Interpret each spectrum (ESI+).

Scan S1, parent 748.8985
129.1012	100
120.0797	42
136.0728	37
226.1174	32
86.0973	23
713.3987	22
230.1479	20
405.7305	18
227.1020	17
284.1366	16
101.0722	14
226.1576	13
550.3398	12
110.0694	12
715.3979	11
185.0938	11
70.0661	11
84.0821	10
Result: Low-mass fragments fit 101.0722 C4H9N2O+, 86.0973 C5H12N+, 84.0821 C5H10N+, 70.0661 C4H8N+. No confident formula. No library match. tR 262 s.

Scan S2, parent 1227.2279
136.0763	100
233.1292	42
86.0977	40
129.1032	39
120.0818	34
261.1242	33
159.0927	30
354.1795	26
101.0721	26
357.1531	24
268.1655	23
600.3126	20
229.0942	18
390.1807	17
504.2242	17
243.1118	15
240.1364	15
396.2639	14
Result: Low-mass fragments fit 120.0818 C8H10N+, 101.0721 C4H9N2O+, 86.0977 C5H12N+. No confident formula. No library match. tR 281 s.

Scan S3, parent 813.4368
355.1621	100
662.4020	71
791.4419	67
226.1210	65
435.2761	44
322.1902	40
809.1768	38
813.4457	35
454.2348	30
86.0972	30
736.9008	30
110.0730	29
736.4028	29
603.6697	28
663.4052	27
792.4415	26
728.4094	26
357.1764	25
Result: Low-mass fragments fit 86.0972 C5H12N+. No confident formula. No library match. tR 239 s.

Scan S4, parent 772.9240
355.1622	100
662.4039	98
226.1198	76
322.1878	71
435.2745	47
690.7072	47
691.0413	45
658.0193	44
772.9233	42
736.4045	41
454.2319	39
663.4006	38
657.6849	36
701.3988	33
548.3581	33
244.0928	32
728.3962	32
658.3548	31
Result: No confident formula. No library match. tR 238 s.

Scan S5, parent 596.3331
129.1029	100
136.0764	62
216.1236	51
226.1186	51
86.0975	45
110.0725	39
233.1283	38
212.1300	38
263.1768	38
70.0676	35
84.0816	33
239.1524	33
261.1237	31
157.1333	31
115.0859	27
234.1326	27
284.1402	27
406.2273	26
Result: Low-mass fragments fit 115.0859 C5H11N2O+, 86.0975 C5H12N+, 84.0816 C5H10N+. No confident formula. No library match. tR 253 s.

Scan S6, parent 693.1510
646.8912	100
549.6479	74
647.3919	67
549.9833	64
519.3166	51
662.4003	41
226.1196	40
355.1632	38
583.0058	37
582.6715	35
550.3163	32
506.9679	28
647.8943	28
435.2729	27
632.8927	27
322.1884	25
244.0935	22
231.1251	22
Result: No confident formula. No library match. tR 242 s.

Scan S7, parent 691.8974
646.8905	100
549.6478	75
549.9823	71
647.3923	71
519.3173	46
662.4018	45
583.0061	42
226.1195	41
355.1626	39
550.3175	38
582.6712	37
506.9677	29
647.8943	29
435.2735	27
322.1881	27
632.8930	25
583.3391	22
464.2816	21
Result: No confident formula. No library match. tR 238 s.

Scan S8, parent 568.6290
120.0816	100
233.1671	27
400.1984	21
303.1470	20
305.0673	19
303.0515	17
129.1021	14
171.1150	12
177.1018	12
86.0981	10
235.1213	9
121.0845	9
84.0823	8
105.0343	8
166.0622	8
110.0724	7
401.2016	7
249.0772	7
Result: Low-mass fragments fit 120.0816 C8H10N+, 86.0981 C5H12N+, 84.0823 C5H10N+. No confident formula. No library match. tR 277 s.

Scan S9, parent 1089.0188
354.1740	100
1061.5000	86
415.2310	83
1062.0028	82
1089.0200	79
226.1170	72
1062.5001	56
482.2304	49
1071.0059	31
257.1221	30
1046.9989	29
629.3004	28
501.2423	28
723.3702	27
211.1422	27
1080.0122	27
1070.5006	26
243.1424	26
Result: Losses from the precursor: H2O to 1071.0059, HCN to 1062.0028. No confident formula. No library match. tR 263 s.

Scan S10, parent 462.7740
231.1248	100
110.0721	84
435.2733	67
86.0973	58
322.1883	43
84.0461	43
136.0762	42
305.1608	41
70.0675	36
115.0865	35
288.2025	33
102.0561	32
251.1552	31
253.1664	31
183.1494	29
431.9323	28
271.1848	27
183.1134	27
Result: Low-mass fragments fit 115.0865 C5H11N2O+, 102.0561 C4H8NO2+, 86.0973 C5H12N+, 84.0461 C4H6NO+. No confident formula. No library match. tR 245 s.

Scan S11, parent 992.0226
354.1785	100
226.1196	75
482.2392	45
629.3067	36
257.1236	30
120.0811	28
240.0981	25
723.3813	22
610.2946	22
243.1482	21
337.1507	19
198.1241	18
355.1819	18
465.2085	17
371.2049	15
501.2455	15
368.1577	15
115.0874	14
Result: Low-mass fragments fit 115.0874 C5H11N2O+. No confident formula. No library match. tR 267 s.

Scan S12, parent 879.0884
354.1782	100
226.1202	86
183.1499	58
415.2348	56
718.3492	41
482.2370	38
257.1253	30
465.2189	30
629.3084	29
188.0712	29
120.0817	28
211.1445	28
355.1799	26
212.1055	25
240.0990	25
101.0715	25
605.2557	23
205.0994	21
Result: Low-mass fragments fit 120.0817 C8H10N+, 101.0715 C4H9N2O+. No confident formula. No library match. tR 269 s.

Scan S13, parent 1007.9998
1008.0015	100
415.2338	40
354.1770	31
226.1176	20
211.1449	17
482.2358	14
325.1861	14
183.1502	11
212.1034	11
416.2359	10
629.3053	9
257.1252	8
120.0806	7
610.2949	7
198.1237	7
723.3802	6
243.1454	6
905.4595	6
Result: No confident formula. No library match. tR 265 s.

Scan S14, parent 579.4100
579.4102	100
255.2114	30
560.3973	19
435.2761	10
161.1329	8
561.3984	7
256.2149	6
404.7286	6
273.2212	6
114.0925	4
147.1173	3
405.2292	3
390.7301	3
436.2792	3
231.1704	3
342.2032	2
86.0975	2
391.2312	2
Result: [M+H]+ of C33H55NO7; a weak lead is CC1CCC2(NC1)OC1CC3C4CCC5CC(OC6OC(CO)C(O)C(O)C6O)CCC5(C)C4CCC3(C)C1C2C or something close to it. The selected precursor is its M+1 isotope peak. tR 273 s.

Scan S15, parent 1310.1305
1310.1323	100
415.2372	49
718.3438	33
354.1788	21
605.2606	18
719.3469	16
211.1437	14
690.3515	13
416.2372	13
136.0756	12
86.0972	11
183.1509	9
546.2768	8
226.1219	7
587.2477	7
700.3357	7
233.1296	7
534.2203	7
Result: Low-mass fragments fit 86.0972 C5H12N+. No confident formula. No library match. tR 281 s.

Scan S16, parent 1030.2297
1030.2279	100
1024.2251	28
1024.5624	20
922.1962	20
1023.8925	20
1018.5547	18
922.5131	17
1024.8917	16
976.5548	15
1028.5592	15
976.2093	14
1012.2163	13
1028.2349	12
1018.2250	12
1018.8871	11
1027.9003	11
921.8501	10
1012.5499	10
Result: Losses from the precursor: H2O to 1012.2163. No confident formula. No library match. tR 241 s.

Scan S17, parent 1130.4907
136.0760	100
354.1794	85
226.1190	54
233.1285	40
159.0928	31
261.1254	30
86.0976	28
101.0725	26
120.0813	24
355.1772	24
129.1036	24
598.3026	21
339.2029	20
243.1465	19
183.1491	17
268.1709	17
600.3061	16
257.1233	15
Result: Low-mass fragments fit 120.0813 C8H10N+, 101.0725 C4H9N2O+, 86.0976 C5H12N+. No confident formula. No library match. tR 282 s.

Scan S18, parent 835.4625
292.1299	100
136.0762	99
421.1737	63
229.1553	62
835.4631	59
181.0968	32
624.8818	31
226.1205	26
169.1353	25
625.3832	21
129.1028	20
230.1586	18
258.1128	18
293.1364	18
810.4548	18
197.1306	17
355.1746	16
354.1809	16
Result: Tentative composition C39H63N8O12+. A better scan would help confirm this. tR 276 s.
Fragment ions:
  129.1028: C6H13N2O+
  136.0762: C8H10NO+
  169.1353: C9H17N2O+
  197.1306: C10H17N2O2+
  226.1205: C10H16N3O3+
  835.4631: C39H63N8O12+ precursor

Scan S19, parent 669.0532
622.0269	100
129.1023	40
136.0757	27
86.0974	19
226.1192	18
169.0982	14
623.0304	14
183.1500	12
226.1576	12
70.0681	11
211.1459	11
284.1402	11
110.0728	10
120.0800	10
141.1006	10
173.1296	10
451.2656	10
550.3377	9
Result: Low-mass fragments fit 86.0974 C5H12N+. No confident formula. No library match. tR 270 s.

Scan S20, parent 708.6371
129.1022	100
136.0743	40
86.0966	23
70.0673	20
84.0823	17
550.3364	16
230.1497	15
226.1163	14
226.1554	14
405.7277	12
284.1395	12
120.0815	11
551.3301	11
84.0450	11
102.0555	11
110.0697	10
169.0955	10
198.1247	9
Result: Low-mass fragments fit 120.0815 C8H10N+, 102.0555 C4H8NO2+, 86.0966 C5H12N+, 84.0823 C5H10N+, 84.0450 C4H6NO+. No confident formula. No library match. tR 261 s.

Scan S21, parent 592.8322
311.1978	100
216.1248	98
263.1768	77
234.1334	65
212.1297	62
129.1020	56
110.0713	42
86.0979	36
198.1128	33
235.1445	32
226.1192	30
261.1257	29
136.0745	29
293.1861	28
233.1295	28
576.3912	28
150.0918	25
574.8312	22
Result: Low-mass fragments fit 86.0979 C5H12N+. No confident formula. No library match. tR 254 s.

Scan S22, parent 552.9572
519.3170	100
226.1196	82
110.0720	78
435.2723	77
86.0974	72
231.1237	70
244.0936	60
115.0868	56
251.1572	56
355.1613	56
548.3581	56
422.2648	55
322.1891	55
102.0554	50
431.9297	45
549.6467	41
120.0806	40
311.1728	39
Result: Low-mass fragments fit 115.0868 C5H11N2O+, 102.0554 C4H8NO2+, 86.0974 C5H12N+. No confident formula. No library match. tR 255 s.

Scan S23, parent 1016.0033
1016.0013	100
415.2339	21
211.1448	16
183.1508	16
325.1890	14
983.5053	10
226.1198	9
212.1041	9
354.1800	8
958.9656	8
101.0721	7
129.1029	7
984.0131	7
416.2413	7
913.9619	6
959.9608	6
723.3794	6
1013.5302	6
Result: Low-mass fragments fit 101.0721 C4H9N2O+. No confident formula. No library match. tR 251 s.

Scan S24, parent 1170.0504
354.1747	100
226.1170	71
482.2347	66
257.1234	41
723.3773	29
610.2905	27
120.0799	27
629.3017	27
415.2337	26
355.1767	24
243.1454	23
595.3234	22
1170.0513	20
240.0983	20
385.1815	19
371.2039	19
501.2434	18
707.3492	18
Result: No confident formula. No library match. tR 262 s.

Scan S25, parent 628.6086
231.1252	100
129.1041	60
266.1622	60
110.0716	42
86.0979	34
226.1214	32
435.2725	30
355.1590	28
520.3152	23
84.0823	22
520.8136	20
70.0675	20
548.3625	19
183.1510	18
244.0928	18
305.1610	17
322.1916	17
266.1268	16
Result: Low-mass fragments fit 129.1041 C6H13N2O+, 86.0979 C5H12N+, 84.0823 C5H10N+. No confident formula. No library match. tR 246 s.

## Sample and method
Source given for the study: food metagenome
MS platform: maXis
Sample metadata: food category: food_source_complex; method: C18 reverse phase UHPLC, ESI positive, Bruker maXis impact HD; extract: ethanol-water (19:1); setting: solid material, frozen; material: Pizza_with_pepperoni_from_restaurant_or_fast_food_regular_crust
Dataset: GFOP - Food - Beverage - Data set 1
Keywords: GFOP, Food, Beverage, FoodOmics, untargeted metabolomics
